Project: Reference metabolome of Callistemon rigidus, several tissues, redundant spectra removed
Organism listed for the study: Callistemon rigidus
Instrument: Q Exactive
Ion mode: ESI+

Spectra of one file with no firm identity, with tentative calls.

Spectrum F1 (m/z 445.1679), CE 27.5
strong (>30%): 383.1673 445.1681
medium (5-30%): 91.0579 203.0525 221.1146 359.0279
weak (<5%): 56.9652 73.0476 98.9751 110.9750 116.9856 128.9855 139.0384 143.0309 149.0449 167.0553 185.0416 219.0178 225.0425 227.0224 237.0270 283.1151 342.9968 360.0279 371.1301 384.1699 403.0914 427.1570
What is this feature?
Tentative composition C18H30NaO11+.
Fragment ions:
- m/z 167.0553 C5H11O6+
- m/z 203.0525 C6H12NaO6+
- m/z 221.1146 C11H18NaO3+
- m/z 383.1673 C17H28NaO8+ loss of CH2O3
- m/z 445.1681 precursor

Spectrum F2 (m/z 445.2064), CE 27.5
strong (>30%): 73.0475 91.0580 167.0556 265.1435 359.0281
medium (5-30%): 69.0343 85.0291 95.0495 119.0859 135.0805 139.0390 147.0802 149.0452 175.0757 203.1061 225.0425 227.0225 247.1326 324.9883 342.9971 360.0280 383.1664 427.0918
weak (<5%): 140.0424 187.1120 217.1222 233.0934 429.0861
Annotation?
C21H33O10+; most likely C21H32O10 as [M+H]+. No structure assigned. Some main peaks are unassigned, so the spectrum may be mixed.

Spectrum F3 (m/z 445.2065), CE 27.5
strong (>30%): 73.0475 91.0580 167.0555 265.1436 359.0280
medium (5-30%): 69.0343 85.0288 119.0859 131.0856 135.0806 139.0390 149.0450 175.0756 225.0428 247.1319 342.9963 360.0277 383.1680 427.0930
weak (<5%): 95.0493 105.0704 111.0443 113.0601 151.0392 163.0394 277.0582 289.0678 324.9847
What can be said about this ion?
C21H33O10+; most likely C21H32O10 as [M+H]+. No structure assigned. Some main peaks are unassigned, so the spectrum may be mixed.

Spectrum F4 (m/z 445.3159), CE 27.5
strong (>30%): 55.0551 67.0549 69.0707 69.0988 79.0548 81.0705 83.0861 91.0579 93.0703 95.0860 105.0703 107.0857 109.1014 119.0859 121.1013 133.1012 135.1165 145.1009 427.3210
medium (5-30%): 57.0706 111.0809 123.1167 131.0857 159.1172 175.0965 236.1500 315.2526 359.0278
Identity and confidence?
Low-mass fragments fit 159.1172 C12H15+, 145.1009 C11H13+, 135.1165 C10H15+, 133.1012 C10H13+, 131.0857 C10H11+, 123.1167 C9H15+, 121.1013 C9H13+, 119.0859 C9H11+, 111.0809 C7H11O+, 109.1014 C8H13+, 107.0857 C8H11+, 105.0703 C8H9+, 95.0860 C7H11+, 93.0703 C7H9+, 83.0861 C6H11+, 81.0705 C6H9+, 79.0548 C6H7+. Formula: undetermined. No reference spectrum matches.

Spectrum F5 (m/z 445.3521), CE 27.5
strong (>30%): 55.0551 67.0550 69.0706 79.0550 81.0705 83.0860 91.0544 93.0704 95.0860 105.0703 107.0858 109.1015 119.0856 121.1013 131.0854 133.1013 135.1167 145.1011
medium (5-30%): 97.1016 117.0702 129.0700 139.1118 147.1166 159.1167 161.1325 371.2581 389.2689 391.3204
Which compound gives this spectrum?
C25H49O6+; most likely C25H48O6 as [M+H]+. No structure assigned.
Fragment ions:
- m/z 55.0551 C4H7+
- m/z 67.0550 C5H7+
- m/z 69.0706 C5H9+
- m/z 79.0550 C6H7+
- m/z 81.0705 C6H9+
- m/z 83.0860 C6H11+
- m/z 91.0544 C7H7+
- m/z 93.0704 C7H9+
- m/z 95.0860 C7H11+
- m/z 97.1016 C7H13+
- m/z 105.0703 C8H9+
- m/z 107.0858 C8H11+
- m/z 109.1015 C8H13+
- m/z 117.0702 C9H9+
- m/z 119.0856 C9H11+
- m/z 121.1013 C9H13+
- m/z 129.0700 C10H9+
- m/z 131.0854 C10H11+
- m/z 133.1013 C10H13+
- m/z 135.1167 C10H15+
- m/z 139.1118 C9H15O+
- m/z 145.1011 C11H13+
- m/z 147.1166 C11H15+
- m/z 159.1167 C12H15+
- m/z 161.1325 C12H17+
- m/z 391.3204 C25H43O3+ loss of 3 H2O

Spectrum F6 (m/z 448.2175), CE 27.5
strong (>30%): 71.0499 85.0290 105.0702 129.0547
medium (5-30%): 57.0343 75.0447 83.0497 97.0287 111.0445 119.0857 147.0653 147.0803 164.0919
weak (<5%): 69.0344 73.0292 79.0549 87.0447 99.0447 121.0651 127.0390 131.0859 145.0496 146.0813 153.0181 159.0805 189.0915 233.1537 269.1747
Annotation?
[M+NH4]+ of C20H30O10; a weak lead is CC1OC(OC2C(O)C(CO)OC(OCCc3ccccc3)C2O)C(O)C(O)C1O or something close to it. Likely class: Organooxygen compounds.
Fragment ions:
- m/z 57.0343 C3H5O+
- m/z 71.0499 C4H7O+
- m/z 73.0292 C3H5O2+
- m/z 75.0447 C3H7O2+
- m/z 83.0497 C5H7O+
- m/z 85.0290 C4H5O2+
- m/z 97.0287 C5H5O2+
- m/z 105.0702 C8H9+
- m/z 111.0445 C6H7O2+
- m/z 119.0857 C9H11+
- m/z 127.0390 C6H7O3+
- m/z 129.0547 C6H9O3+
- m/z 145.0496 C6H9O4+
- m/z 147.0653 C6H11O4+
- m/z 147.0803 C10H11O+
- m/z 153.0181 C7H5O4+
- m/z 164.0919 C6H14NO4+

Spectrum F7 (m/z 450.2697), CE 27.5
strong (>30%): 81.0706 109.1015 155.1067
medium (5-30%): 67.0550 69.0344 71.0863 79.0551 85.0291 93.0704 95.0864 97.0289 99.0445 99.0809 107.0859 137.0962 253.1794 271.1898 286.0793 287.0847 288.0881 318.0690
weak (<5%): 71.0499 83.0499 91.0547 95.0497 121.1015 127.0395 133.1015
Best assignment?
Tentative composition C21H40NO9+.
Chance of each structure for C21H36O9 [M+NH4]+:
- OCC1OC(OC2CC(O)C3CCC(C4CCC(O)CC4)OC3C2)C(O)C(O)C1O, p=0.07
- OCC1OC(OC2CC3CCC(O)CC3OC2C2CCC(O)CC2)C(O)C(O)C1O, p=0.06
- OCC1OC(OC2CC(O)CC3OC(C4CCC(O)CC4)CCC32)C(O)C(O)C1O, p=0.06
- OCC1OC(OC2CC3CCCCC3OC2C2CCC(O)C(O)C2)C(O)C(O)C1O, p=0.05
- none of these, p=0.76
Fragment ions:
- m/z 67.0550 C5H7+
- m/z 69.0344 C4H5O+
- m/z 71.0499 C4H7O+
- m/z 71.0863 C5H11+
- m/z 79.0551 C6H7+
- m/z 81.0706 C6H9+
- m/z 83.0499 C5H7O+
- m/z 85.0291 C4H5O2+
- m/z 91.0547 C7H7+
- m/z 93.0704 C7H9+
- m/z 95.0497 C6H7O+
- m/z 95.0864 C7H11+
- m/z 97.0289 C5H5O2+
- m/z 99.0445 C5H7O2+
- m/z 99.0809 C6H11O+
- m/z 107.0859 C8H11+
- m/z 109.1015 C8H13+
- m/z 121.1015 C9H13+
- m/z 127.0395 C6H7O3+
- m/z 133.1015 C10H13+
- m/z 137.0962 C9H13O+
- m/z 155.1067 C9H15O2+
- m/z 253.1794 C15H25O3+
- m/z 271.1898 C15H27O4+

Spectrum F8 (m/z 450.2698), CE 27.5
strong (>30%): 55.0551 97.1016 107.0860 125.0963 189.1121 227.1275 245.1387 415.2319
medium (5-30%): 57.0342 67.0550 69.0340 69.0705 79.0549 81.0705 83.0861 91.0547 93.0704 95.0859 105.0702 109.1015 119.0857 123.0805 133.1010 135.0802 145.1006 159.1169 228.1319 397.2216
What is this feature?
Tentative composition C21H40NO9+.
Fragment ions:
- m/z 55.0551 C4H7+
- m/z 57.0342 C3H5O+
- m/z 67.0550 C5H7+
- m/z 69.0340 C4H5O+
- m/z 69.0705 C5H9+
- m/z 79.0549 C6H7+
- m/z 81.0705 C6H9+
- m/z 83.0861 C6H11+
- m/z 91.0547 C7H7+
- m/z 93.0704 C7H9+
- m/z 95.0859 C7H11+
- m/z 97.1016 C7H13+
- m/z 105.0702 C8H9+
- m/z 107.0860 C8H11+
- m/z 109.1015 C8H13+
- m/z 119.0857 C9H11+
- m/z 123.0805 C8H11O+
- m/z 125.0963 C8H13O+
- m/z 133.1010 C10H13+
- m/z 135.0802 C9H11O+
- m/z 145.1006 C11H13+
- m/z 159.1169 C12H15+
- m/z 189.1121 C9H17O4+
- m/z 227.1275 C12H19O4+
- m/z 245.1387 C12H21O5+
- m/z 397.2216 C21H33O7+ loss of 2 H2O + NH3
- m/z 415.2319 C21H35O8+ loss of H2O + NH3

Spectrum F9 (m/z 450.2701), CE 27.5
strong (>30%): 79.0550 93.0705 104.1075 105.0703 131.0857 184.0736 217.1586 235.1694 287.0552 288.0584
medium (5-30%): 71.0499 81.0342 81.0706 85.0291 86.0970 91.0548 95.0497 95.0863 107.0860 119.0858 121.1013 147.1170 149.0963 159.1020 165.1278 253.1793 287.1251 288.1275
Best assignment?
Low-mass fragments fit 165.1278 C11H17O+, 159.1020 C8H15O3+, 149.0963 C10H13O+, 147.1170 C11H15+, 131.0857 C10H11+, 121.1013 C9H13+, 119.0858 C9H11+, 107.0860 C8H11+, 105.0703 C8H9+, 104.1075 C5H14NO+, 95.0497 C6H7O+, 93.0705 C7H9+, 91.0548 C7H7+, 86.0970 C5H12N+. Formula: undetermined. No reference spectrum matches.

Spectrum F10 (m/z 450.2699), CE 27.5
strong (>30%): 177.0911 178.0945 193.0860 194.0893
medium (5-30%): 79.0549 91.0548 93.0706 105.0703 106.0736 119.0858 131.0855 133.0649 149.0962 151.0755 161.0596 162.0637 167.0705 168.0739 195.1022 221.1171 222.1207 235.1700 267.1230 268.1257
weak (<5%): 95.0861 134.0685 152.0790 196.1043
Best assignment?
Tentative composition C21H40NO9+. The call may need more than this one scan.
Fragment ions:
- m/z 79.0549 C6H7+
- m/z 91.0548 C7H7+
- m/z 93.0706 C7H9+
- m/z 95.0861 C7H11+
- m/z 105.0703 C8H9+
- m/z 119.0858 C9H11+
- m/z 131.0855 C10H11+
- m/z 133.0649 C9H9O+
- m/z 149.0962 C10H13O+
- m/z 151.0755 C9H11O2+
- m/z 161.0596 C10H9O2+
- m/z 167.0705 C9H11O3+
- m/z 177.0911 C11H13O2+
- m/z 193.0860 C11H13O3+
- m/z 195.1022 C11H15O3+
- m/z 221.1171 C13H17O3+
- m/z 235.1700 C15H23O2+

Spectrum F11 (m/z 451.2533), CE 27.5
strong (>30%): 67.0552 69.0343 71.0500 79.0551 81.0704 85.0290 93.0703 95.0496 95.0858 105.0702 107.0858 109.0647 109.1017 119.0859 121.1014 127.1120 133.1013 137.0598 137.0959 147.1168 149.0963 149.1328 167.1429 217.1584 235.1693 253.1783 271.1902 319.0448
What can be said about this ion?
C21H39O10+; most likely C21H38O10 as [M+H]+. No structure assigned.
Fragment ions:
- m/z 67.0552 C5H7+
- m/z 69.0343 C4H5O+
- m/z 71.0500 C4H7O+
- m/z 79.0551 C6H7+
- m/z 81.0704 C6H9+
- m/z 85.0290 C4H5O2+
- m/z 93.0703 C7H9+
- m/z 95.0496 C6H7O+
- m/z 95.0858 C7H11+
- m/z 105.0702 C8H9+
- m/z 107.0858 C8H11+
- m/z 109.0647 C7H9O+
- m/z 109.1017 C8H13+
- m/z 119.0859 C9H11+
- m/z 121.1014 C9H13+
- m/z 127.1120 C8H15O+
- m/z 133.1013 C10H13+
- m/z 137.0598 C8H9O2+
- m/z 137.0959 C9H13O+
- m/z 147.1168 C11H15+
- m/z 149.0963 C10H13O+
- m/z 149.1328 C11H17+
- m/z 167.1429 C11H19O+
- m/z 217.1584 C15H21O+
- m/z 235.1693 C15H23O2+
- m/z 271.1902 C15H27O4+

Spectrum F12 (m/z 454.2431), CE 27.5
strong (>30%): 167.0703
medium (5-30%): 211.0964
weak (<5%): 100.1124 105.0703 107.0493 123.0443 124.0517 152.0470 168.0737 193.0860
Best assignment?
C23H36NO8+; most likely C23H32O8 as [M+NH4]+. No structure assigned.
Chance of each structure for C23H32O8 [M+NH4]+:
- 1,7-bis(4-hydroxy-3,5-dimethoxyphenyl)heptane-3,5-diol, COc1cc(CCC(O)CC(O)CCc2cc(OC)c(O)c(OC)c2)cc(OC)c1O, p=0.08
- CCC(OC(CO)Cc1cc(OC)c(O)c(OC)c1)C(OC)c1ccc(O)c(OC)c1, p=0.08
- none of these, p=0.84
Fragment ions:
- m/z 167.0703 C9H11O3+
- m/z 211.0964 C11H15O4+

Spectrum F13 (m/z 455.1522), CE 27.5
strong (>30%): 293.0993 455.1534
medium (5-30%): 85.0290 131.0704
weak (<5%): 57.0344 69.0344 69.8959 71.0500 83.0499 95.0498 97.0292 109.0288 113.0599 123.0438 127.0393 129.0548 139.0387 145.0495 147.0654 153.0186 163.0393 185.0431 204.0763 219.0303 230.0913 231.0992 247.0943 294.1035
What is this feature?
C19H28NaO11+; most likely C19H28O11 as [M+Na]+. No structure assigned.
Fragment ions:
- m/z 71.0500 C4H7O+
- m/z 85.0290 C4H5O2+
- m/z 113.0599 C6H9O2+
- m/z 131.0704 C6H11O3+
- m/z 139.0387 C7H7O3+
- m/z 153.0186 C7H5O4+
- m/z 293.0993 C13H18NaO6+
- m/z 455.1534 precursor

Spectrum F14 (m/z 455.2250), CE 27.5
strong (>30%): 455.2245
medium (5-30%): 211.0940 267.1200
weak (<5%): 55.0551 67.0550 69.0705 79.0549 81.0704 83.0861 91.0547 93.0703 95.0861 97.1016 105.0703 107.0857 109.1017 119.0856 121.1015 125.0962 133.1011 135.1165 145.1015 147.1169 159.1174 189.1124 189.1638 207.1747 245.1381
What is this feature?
Tentative composition C21H36NaO9+.
Fragment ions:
- m/z 55.0551 C4H7+
- m/z 67.0550 C5H7+
- m/z 69.0705 C5H9+
- m/z 79.0549 C6H7+
- m/z 81.0704 C6H9+
- m/z 83.0861 C6H11+
- m/z 91.0547 C7H7+
- m/z 93.0703 C7H9+
- m/z 95.0861 C7H11+
- m/z 97.1016 C7H13+
- m/z 105.0703 C8H9+
- m/z 107.0857 C8H11+
- m/z 109.1017 C8H13+
- m/z 119.0856 C9H11+
- m/z 121.1015 C9H13+
- m/z 125.0962 C8H13O+
- m/z 133.1011 C10H13+
- m/z 135.1165 C10H15+
- m/z 145.1015 C11H13+
- m/z 147.1169 C11H15+
- m/z 159.1174 C12H15+
- m/z 189.1124 C9H17O4+
- m/z 189.1638 C14H21+
- m/z 207.1747 C14H23O+
- m/z 211.0940 C9H16NaO4+
- m/z 245.1381 C12H21O5+
- m/z 267.1200 C12H20NaO5+
- m/z 455.2245 precursor

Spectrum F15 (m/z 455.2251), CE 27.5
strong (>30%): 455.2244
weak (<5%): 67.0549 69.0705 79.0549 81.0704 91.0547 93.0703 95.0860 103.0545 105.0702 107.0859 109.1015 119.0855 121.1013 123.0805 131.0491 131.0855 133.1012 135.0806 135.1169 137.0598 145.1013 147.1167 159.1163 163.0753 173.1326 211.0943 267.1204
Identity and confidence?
Low-mass fragments fit 173.1326 C13H17+, 147.1167 C11H15+, 145.1013 C11H13+, 135.1169 C10H15+, 135.0806 C9H11O+, 133.1012 C10H13+, 131.0855 C10H11+, 123.0805 C8H11O+, 121.1013 C9H13+, 119.0855 C9H11+, 109.1015 C8H13+, 107.0859 C8H11+, 105.0702 C8H9+, 103.0545 C8H7+, 95.0860 C7H11+, 93.0703 C7H9+, 91.0547 C7H7+, 81.0704 C6H9+, 79.0549 C6H7+, 69.0705 C5H9+. Candidate ion formulas, none certain: C21H36NaO9+ (score 0.32, explains 91%). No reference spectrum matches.

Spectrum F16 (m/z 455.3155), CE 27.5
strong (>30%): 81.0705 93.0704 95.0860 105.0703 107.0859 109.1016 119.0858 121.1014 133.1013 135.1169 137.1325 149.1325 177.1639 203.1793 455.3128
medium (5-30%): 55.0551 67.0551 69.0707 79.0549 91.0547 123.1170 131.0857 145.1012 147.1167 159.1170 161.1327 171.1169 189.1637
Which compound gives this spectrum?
Candidate ion formulas, none certain: C29H43O4+ (score 0.89, explains 88%). If C29H43O4+: main product ions: 203.1793 C15H23+, 189.1637 C14H21+, 177.1639 C13H21+, 171.1169 C13H15+, 161.1327 C12H17+, 159.1170 C12H15+, 149.1325 C11H17+, 147.1167 C11H15+, 145.1012 C11H13+, 137.1325 C10H17+, 135.1169 C10H15+, 133.1013 C10H13+, 131.0857 C10H11+, 123.1170 C9H15+, 121.1014 C9H13+, 119.0858 C9H11+, 109.1016 C8H13+, 107.0859 C8H11+, 105.0703 C8H9+, 95.0860 C7H11+, 93.0704 C7H9+, 91.0547 C7H7+, 81.0705 C6H9+, 79.0549 C6H7+, 69.0707 C5H9+, 67.0551 C5H7+, 55.0551 C4H7+. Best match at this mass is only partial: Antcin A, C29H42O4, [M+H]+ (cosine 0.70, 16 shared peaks).

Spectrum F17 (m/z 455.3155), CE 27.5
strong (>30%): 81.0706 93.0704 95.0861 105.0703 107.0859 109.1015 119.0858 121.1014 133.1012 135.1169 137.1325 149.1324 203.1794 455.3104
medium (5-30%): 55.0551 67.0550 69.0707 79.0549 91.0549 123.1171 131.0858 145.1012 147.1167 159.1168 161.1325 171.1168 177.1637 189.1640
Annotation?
C27H44NaO4+; most likely C27H44O4 as [M+Na]+. No structure assigned.
Chance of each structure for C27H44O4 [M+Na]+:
- Calcitetrol, C=C1C(=CC=C2CCCC3(C)C2CCC3C(C)CCC(O)C(C)(C)O)CC(O)CC1O, p=0.47
- none of these, p=0.53
Fragment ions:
- m/z 55.0551 C4H7+
- m/z 67.0550 C5H7+
- m/z 69.0707 C5H9+
- m/z 79.0549 C6H7+
- m/z 81.0706 C6H9+
- m/z 91.0549 C7H7+
- m/z 93.0704 C7H9+
- m/z 95.0861 C7H11+
- m/z 105.0703 C8H9+
- m/z 107.0859 C8H11+
- m/z 109.1015 C8H13+
- m/z 119.0858 C9H11+
- m/z 121.1014 C9H13+
- m/z 123.1171 C9H15+
- m/z 131.0858 C10H11+
- m/z 133.1012 C10H13+
- m/z 135.1169 C10H15+
- m/z 137.1325 C10H17+
- m/z 145.1012 C11H13+
- m/z 147.1167 C11H15+
- m/z 149.1324 C11H17+
- m/z 159.1168 C12H15+
- m/z 161.1325 C12H17+
- m/z 171.1168 C13H15+
- m/z 177.1637 C13H21+
- m/z 189.1640 C14H21+
- m/z 203.1794 C15H23+
- m/z 455.3104 precursor

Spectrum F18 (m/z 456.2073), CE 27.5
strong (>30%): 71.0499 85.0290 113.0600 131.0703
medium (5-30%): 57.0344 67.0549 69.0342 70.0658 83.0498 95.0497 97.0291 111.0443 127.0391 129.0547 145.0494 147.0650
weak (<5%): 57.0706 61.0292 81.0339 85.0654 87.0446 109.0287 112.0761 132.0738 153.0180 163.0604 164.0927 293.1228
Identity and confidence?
C18H34NO12+; most likely C18H30O12 as [M+NH4]+. No structure assigned.
Fragment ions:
- m/z 57.0344 C3H5O+
- m/z 57.0706 C4H9+
- m/z 67.0549 C5H7+
- m/z 69.0342 C4H5O+
- m/z 71.0499 C4H7O+
- m/z 83.0498 C5H7O+
- m/z 85.0290 C4H5O2+
- m/z 85.0654 C5H9O+
- m/z 95.0497 C6H7O+
- m/z 97.0291 C5H5O2+
- m/z 109.0287 C6H5O2+
- m/z 111.0443 C6H7O2+
- m/z 113.0600 C6H9O2+
- m/z 127.0391 C6H7O3+
- m/z 129.0547 C6H9O3+
- m/z 131.0703 C6H11O3+
- m/z 145.0494 C6H9O4+
- m/z 147.0650 C6H11O4+
- m/z 293.1228 C12H21O8+

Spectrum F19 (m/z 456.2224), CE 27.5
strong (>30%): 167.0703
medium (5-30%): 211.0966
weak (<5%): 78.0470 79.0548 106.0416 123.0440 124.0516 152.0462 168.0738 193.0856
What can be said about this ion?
Tentative composition C22H34NO9+.
Fragment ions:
- m/z 123.0440 C7H7O2+
- m/z 167.0703 C9H11O3+
- m/z 211.0966 C11H15O4+
